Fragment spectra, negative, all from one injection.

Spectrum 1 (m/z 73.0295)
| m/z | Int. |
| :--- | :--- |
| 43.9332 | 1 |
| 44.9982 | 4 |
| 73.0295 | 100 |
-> The ion is C3H5O2-. Eluted at 7.6 min. CE 77.
Candidates for C3H6O2 [M-H]-, with the chance of each: propionate, CCC(=O)O 0.10; Hydroxyacetone, CC(=O)CO 0.05; Methyl acetate, COC(C)=O 0.03; something else 0.82
Peak assignments: 73.0295 C3H5O2- precursor; 44.9982 CHO2-

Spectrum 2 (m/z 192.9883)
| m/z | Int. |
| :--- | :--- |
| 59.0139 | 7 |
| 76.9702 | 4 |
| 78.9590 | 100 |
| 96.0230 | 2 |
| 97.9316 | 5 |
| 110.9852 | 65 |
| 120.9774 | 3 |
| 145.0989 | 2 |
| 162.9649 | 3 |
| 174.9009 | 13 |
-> Reads as inorganic or metal-containing ion. Eluted at 7.6 min. CE 77.

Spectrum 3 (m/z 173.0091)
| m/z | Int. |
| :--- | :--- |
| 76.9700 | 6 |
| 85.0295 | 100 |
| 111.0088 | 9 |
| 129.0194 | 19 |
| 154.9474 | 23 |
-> Likely Aconitic acid, O=C(O)C=C(CC(=O)O)C(=O)O (C6H6O6, [M-H]-). Likely class: Carboxylic acids and derivatives. Eluted at 7.6 min. CE 77.
Candidates for C6H6O6 [M-H]-, with the chance of each: Aconitic acid, O=C(O)C=C(CC(=O)O)C(=O)O 0.86; something else 0.14
Peak assignments: 129.0194 C5H5O4-; 111.0088 C5H3O3-; 85.0295 C4H5O2-

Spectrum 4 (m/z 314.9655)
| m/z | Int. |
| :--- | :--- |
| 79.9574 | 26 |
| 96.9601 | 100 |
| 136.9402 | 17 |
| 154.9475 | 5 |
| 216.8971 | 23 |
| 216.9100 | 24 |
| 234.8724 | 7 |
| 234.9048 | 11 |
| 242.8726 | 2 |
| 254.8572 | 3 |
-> Reads as inorganic or metal-containing ion. The spectrum may be mixed. Eluted at 7.6 min. CE 77.

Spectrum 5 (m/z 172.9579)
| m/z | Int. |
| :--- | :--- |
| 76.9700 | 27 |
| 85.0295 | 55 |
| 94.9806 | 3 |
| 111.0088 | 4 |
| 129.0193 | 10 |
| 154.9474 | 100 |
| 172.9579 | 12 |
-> Reads as inorganic or metal-containing ion. Eluted at 7.6 min. CE 77.

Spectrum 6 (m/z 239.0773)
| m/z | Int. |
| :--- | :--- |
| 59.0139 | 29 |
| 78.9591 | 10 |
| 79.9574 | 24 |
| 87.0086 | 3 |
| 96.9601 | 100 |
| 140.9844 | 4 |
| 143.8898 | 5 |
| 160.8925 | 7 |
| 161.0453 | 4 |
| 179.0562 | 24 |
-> The ion is C8H15O8-. Some main peaks are unassigned, so the spectrum may be mixed. Eluted at 7.6 min. CE 77.

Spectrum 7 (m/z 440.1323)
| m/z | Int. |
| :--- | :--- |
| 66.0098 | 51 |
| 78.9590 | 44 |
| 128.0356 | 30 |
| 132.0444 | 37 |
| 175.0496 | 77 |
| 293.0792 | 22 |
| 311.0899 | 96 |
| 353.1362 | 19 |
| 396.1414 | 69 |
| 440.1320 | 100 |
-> Likely folic acid, Nc1nc(=O)c2nc(CNc3ccc(C(=O)NC(CCC(=O)O)C(=O)O)cc3)cnc2[nH]1 (C19H19N7O6, [M-H]-). Likely class: Carboxylic acids and derivatives. Eluted at 7.6 min. CE 77.
Candidates for C19H19N7O6 [M-H]-, with the chance of each: folic acid, Nc1nc(=O)c2nc(CNc3ccc(C(=O)NC(CCC(=O)O)C(=O)O)cc3)cnc2[nH]1 0.77; Nc1nc2ncc(CNc3ccc(C(=O)C(CC(N)C(=O)O)C(=O)O)cc3)nc2c(=O)[nH]1 0.09; Nc1nc2nc(CNc3ccc(C(=O)NC(CCC(=O)O)C(=O)O)cc3)cnc2c(=O)[nH]1 0.03; something else 0.11
Peak assignments: 440.1320 C19H18N7O6- precursor; 353.1362 C17H17N6O3-; 311.0899 C14H11N6O3-; 293.0792 C14H9N6O2-; 132.0444 C6H4N4-•; 128.0356 C5H6NO3-

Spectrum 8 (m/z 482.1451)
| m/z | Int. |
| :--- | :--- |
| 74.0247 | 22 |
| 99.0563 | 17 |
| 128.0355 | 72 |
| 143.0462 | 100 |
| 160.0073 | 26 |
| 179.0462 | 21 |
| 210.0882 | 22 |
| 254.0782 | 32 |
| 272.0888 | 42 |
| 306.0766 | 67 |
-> Small ions: 143.0462 C5H7N2O3-, 128.0355 C5H6NO3-, 99.0563 C4H7N2O-, 74.0247 C2H4NO2-. Formula candidates: C17H28N3O11S- (score 0.17, explains 96%). Eluted at 7.5 min. CE 77.

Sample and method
Source: Mus musculus
Instrument: Thermo orbitrap exploris 240
Treatment: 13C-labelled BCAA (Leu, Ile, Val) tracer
Genotype: MBC knockout
Time: 24 h
Material: differentiated brown adipocytes
Sample metadata: chromatography: HILIC; ACQUITY UPLC BEH Amide (100 × 2.1mm, 1.7um); Cell
Title: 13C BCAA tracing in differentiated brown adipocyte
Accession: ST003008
